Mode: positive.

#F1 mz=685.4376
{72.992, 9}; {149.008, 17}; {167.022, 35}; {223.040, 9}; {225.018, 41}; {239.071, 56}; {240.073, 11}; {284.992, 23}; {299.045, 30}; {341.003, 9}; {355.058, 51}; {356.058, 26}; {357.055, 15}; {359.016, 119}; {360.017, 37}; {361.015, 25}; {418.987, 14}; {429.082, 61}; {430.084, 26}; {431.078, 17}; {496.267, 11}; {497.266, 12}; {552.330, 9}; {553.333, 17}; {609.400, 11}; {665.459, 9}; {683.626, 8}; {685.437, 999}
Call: Tentative composition C42H63NaO4P+. Another ion of the same compound would help confirm this. Observed at 8.9 min.

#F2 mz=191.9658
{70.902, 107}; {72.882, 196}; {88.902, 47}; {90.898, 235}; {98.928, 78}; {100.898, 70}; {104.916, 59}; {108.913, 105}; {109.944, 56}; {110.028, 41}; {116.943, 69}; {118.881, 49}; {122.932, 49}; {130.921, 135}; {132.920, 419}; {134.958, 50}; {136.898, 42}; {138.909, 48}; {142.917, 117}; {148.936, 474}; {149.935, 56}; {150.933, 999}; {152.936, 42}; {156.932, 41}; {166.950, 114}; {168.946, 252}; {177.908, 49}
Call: Reads as inorganic or metal-containing ion. Estimated probability 0.65. Observed at 9.9 min.

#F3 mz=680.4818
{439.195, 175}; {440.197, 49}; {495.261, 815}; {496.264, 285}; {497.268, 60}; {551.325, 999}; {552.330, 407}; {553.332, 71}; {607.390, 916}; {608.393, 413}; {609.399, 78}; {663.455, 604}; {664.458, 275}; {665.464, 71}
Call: Tentative composition C42H67NO4P+. Estimated probability 0.74. Observed at 6.9 min.
Fragment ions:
551.325: C34H48O4P+ (C8H19N lost)
607.390: C38H56O4P+ (C4H11N lost)
663.455: C42H64O4P+ (NH3 lost)

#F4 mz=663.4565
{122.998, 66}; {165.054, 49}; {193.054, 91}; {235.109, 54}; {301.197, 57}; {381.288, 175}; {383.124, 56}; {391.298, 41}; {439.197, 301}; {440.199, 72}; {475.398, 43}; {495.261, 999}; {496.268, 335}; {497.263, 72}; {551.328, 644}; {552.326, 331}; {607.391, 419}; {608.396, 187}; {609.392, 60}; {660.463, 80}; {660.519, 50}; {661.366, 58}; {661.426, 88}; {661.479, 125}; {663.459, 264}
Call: The ion is C42H64O4P+. This scan alone may not settle the call. Observed at 6.3 min.

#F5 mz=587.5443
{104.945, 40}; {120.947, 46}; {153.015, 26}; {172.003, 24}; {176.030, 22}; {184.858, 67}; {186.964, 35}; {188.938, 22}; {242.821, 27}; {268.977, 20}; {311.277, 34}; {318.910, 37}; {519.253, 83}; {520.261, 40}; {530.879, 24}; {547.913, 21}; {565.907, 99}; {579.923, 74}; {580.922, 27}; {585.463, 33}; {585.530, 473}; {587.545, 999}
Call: Reads as inorganic or metal-containing ion. Estimated probability 0.65. Observed at 9.2 min.

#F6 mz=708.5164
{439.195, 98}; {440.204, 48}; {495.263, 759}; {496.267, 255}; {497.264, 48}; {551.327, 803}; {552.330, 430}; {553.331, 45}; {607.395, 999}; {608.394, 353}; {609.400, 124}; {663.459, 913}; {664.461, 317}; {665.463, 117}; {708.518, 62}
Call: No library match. Candidate ion formulas, none certain: C51H66NO+ 0.10. Precursor loses C2H7N to 663.459. Observed at 8.2 min.

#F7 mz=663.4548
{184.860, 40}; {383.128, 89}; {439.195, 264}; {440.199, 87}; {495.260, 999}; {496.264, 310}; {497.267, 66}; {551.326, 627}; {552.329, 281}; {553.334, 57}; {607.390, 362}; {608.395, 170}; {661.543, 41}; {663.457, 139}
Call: Tentative composition C42H64O4P+. Another ion of the same compound would help confirm this. Much of the strong signal is not assigned to this ion. Observed at 6.9 min.

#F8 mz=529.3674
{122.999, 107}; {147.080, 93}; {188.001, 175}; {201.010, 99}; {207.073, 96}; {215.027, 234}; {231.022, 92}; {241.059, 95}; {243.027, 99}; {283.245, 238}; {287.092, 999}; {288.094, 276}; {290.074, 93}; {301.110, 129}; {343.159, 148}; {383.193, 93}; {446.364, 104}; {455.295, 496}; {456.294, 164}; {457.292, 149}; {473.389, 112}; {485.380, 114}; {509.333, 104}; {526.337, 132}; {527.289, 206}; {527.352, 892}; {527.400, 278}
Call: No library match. Candidate ion formulas, none certain: C28H53N2O5S+ 0.09. Observed at 6.4 min.

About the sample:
Mass spectrometer: impact HD
Study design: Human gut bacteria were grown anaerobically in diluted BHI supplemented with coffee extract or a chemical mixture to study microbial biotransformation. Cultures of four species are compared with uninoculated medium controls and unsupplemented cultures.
Run type: blank
Dataset: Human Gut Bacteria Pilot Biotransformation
